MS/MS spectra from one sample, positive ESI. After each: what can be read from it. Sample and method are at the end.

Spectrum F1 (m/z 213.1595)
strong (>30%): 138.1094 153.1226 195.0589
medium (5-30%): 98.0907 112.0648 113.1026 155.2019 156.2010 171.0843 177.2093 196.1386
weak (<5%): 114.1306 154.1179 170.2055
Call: The ion is C11H21N2O2+. A better scan would help confirm this. Much of the strong signal is not assigned to this ion. Observed at 1594 s.

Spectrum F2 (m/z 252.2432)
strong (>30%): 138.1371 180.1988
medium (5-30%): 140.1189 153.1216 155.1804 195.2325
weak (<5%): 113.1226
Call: The ion is C15H30N3+. A better scan would help confirm this. Much of the strong signal is not assigned to this ion. Observed at 1600 s.

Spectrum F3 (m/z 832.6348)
strong (>30%): 133.0855 [C6H13O3+] 745.4745
medium (5-30%): 97.1009 [C7H13+] 111.1164 [C8H15+] 117.0906 [C6H13O2+] 131.0702 [C6H11O3+] 177.1117 [C8H17O4+] 184.0728 355.0700
weak (<5%): 106.8811 175.0966 [C8H15O4+] 227.2019 497.4880 595.8762
Call: Ion C42H90NO14+, likely [M+NH4]+ of C42H86O14; structure open. Likely class: Organooxygen compounds. Estimated probability 0.89. Observed at 1600 s.
Structure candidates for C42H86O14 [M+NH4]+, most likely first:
CCCCCCCCCCCCCCCCOCCOCCOCCOCCOCCOCCOCCOCCOCCOCCOCCOCCOCCO 0.55
something else 0.45

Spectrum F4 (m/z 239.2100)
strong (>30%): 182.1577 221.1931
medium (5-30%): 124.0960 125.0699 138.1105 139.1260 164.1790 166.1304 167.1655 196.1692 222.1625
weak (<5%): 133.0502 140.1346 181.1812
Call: The ion is C14H27N2O+. A better scan would help confirm this. Much of the strong signal is not assigned to this ion. Observed at 1610 s.

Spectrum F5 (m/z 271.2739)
strong (>30%): 159.1488 [C8H19N2O+]
medium (5-30%): 158.1536 [C9H20NO+]
weak (<5%): 113.1321
Call: Ion C16H35N2O+, likely [M+H]+ of C16H34N2O; structure open. Likely class: Organonitrogen compounds. Estimated probability 0.88. Observed at 1617 s.
Structure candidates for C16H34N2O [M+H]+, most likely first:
N,N-dioctylnitrous amide, CCCCCCCCN(CCCCCCCC)N=O 0.23
N,N-bis(2-ethylhexyl)nitrous amide, CCCCC(CC)CN(CC(CC)CCCC)N=O 0.04
something else 0.73

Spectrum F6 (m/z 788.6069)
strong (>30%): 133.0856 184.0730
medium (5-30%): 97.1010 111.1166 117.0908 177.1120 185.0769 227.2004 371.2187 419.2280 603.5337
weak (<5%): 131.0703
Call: Low-mass fragments fit 133.0856 C6H13O3+, 117.0908 C6H13O2+, 111.1166 C8H15+, 97.1010 C7H13+. Possible markers: 133.0856 (polyethylene glycol unit). No confident formula. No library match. Observed at 1619 s.

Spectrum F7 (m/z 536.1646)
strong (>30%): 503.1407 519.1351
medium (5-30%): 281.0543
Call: Likely siloxane background ion. A better scan would help confirm this. Estimated probability 0.93. Observed at 1638 s.

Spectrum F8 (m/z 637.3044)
strong (>30%): 337.0230 [C11H15O8P2+] 393.0853 [C15H23O8P2+] 525.1794 [C25H35O8P2+] 581.2415 [C29H43O8P2+ (C4H8 lost)]
medium (5-30%): 147.1164 [C11H15+] 239.0460 [C11H12O4P+] 295.1093 [C15H20O4P+] 469.1165 [C21H27O8P2+]
weak (<5%): 189.1623
Call: Ion formula probably C33H51O8P2+. Estimated probability 0.58. Observed at 1638 s.
Structure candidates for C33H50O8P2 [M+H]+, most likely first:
CC(C)(C)c1ccc(OP2(=O)OCC3(CO2)COP(=O)(Oc2ccc(C(C)(C)C)cc2C(C)(C)C)OC3)c(C(C)(C)C)c1 0.42
something else 0.58

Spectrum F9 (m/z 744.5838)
strong (>30%): 133.0856 [C6H13O3+]
medium (5-30%): 97.1009 [C7H13+] 111.1164 [C8H15+] 117.0909 [C6H13O2+] 177.1116 [C8H17O4+] 184.0728 [C9H12O4+•] 659.2884
weak (<5%): 175.0953 227.2006
Call: Tentatively CCCCCCCCCCCCCCCCOCCOCCOCCOCCOCCOCCOCCOCCOCCOCCOCCO or a related isomer (C38H78O12, [M+NH4]+). Estimated probability 0.53. Observed at 1644 s.

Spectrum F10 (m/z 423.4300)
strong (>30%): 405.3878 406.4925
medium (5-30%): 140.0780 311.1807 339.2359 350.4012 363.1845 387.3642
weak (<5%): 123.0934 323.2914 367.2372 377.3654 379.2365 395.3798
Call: The ion is C27H55N2O+. A better scan would help confirm this. Much of the strong signal is not assigned to this ion. Observed at 1648 s.

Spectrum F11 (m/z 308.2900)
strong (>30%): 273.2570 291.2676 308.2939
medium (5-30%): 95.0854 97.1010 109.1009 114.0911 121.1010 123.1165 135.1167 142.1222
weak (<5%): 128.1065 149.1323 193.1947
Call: Low-mass fragments fit 97.1010 C7H13+, 95.0854 C7H11+. No confident formula. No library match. Observed at 1648 s.

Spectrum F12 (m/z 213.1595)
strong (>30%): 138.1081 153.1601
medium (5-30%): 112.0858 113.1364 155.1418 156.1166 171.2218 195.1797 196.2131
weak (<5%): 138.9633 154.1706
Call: The ion is C11H21N2O2+. A better scan would help confirm this. Much of the strong signal is not assigned to this ion. Observed at 1653 s.

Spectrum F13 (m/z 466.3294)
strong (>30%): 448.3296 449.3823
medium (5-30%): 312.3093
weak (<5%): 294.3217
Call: The ion is C23H49NO6P+. A better scan would help confirm this. Much of the strong signal is not assigned to this ion. Observed at 1656 s.

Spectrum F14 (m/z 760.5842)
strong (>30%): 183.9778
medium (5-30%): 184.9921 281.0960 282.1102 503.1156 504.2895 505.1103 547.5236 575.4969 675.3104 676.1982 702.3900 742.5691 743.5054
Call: Ion formula probably C42H83NO8P+. A better scan would help confirm this. Observed at 1657 s.

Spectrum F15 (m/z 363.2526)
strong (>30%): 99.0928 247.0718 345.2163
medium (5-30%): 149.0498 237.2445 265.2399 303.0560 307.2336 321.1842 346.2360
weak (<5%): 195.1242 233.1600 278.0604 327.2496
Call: The ion is C22H35O4+. A better scan would help confirm this. Much of the strong signal is not assigned to this ion. Observed at 1658 s.

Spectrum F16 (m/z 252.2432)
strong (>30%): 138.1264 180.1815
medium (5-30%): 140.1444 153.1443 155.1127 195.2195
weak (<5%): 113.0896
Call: The ion is C15H30N3+. A better scan would help confirm this. Much of the strong signal is not assigned to this ion. Observed at 1660 s.

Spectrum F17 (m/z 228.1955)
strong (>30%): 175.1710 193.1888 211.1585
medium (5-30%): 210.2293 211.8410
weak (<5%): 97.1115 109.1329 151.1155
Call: Ion formula probably C13H26NO2+. A better scan would help confirm this. Much of the strong signal is not assigned to this ion. Observed at 1663 s.

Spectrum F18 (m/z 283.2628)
strong (>30%): 283.2624 [C18H35O2+ (precursor)]
medium (5-30%): 95.0855 [C7H11+] 97.1009 [C7H13+] 109.1011 [C8H13+] 111.1170 [C8H15+] 121.1012 [C9H13+] 123.1167 [C9H15+] 135.1165 [C10H15+] 149.1319 [C11H17+] 247.2413 [C18H31+ (2 H2O lost)] 248.2449 265.2516 [C18H33O+ (H2O lost)] 266.2552
weak (<5%): 125.0960 [C8H13O+]
Call: Probably FA 18:1, C18H34O2, as [M+H]+. Estimated probability 0.82. Observed at 1673 s.

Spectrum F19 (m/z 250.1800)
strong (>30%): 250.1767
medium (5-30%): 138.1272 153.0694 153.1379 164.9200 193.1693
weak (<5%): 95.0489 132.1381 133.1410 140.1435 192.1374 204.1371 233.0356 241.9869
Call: Mass differences fit C2H6O to 204.1371. Low-mass fragments fit 140.1435 C9H18N+, 138.1272 C9H16N+, 132.1381 C7H18NO+. No confident formula. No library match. Observed at 1688 s.

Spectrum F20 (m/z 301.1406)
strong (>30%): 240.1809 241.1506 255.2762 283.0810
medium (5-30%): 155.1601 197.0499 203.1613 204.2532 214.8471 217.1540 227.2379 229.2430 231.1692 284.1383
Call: The ion is C16H22NaO4+. Another ion of the same compound would help confirm this. Much of the strong signal is not assigned to this ion. Observed at 1694 s.

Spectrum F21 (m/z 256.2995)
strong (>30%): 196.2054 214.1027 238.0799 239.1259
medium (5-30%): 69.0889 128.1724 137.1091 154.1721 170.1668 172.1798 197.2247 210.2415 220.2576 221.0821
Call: Ion formula probably C17H38N+. Much of the strong signal is not assigned to this ion. Observed at 1697 s.

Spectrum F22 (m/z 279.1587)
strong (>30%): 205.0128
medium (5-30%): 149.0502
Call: The ion is C16H23O4+. A better scan would help confirm this. Much of the strong signal is not assigned to this ion. Observed at 1701 s.

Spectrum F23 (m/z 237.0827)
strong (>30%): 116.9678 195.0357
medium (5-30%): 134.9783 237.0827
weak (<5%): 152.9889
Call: Reads as calcium adduct ion (CaC8H21O3S+). Estimated probability 0.93. Observed at 1701 s.

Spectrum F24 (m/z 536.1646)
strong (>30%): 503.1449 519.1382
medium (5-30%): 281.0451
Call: Likely siloxane background ion. A better scan would help confirm this. Estimated probability 0.93. Observed at 1705 s.

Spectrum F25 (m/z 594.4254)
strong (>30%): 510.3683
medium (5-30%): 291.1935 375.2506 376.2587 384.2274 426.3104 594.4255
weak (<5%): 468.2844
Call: Ranked ion formulas (unconfirmed): C36H56N3O4+ (score 0.38, explains 100%). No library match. Observed at 1710 s.

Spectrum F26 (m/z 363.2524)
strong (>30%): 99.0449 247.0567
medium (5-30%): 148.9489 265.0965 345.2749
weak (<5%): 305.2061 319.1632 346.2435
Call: The ion is C22H35O4+. A better scan would help confirm this. Much of the strong signal is not assigned to this ion. Observed at 1719 s.

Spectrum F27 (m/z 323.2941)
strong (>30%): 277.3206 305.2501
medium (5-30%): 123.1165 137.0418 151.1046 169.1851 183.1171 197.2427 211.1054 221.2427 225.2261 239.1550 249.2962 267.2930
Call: The ion is C21H39O2+. A better scan would help confirm this. Much of the strong signal is not assigned to this ion. Observed at 1738 s.

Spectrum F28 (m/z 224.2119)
strong (>30%): 125.1072 [C7H13N2+ (C6H13N lost)] 164.1068 164.1433 [C11H18N+ (C2H8N2 lost)] 165.0544 167.1539 [C10H19N2+ (C3H7N lost)] 181.1695 [C11H21N2+ (C2H5N lost)] 182.1535 206.1165
medium (5-30%): 93.0696 [C7H9+] 98.0963 [C6H12N+] 100.1123 [C6H14N+] 121.0645 165.1379 [C10H17N2+ (C3H9N lost)] 207.1854 [C13H23N2+ (NH3 lost)]
Call: Ion formula probably C13H26N3+. This spectrum alone may not be enough to confirm it. Estimated probability 0.79. Observed at 1738 s.

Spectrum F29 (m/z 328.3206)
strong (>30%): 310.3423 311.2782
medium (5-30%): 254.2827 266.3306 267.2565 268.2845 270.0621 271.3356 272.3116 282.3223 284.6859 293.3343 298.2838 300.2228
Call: Ion formula probably C20H42NO2+. Much of the strong signal is not assigned to this ion. Observed at 1748 s.

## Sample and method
Species: Homo sapiens
Mass spectrometer: LTQ Orbitrap Velos
Preparation in this study: MPLEx chloroform/methanol extraction; lipid (organic) phase analysed by LC-MS/MS on LTQ Orbitrap Velos, positive mode, HSS T3 column.
Time: 36 h
Material: primary human airway epithelial cells
Method: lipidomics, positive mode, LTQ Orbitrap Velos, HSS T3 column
Treatment: mock infection
Extract: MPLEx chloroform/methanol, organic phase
Dataset: Primary human airway epithelial cells lipidome response to an icMERS coronavirus
Tags: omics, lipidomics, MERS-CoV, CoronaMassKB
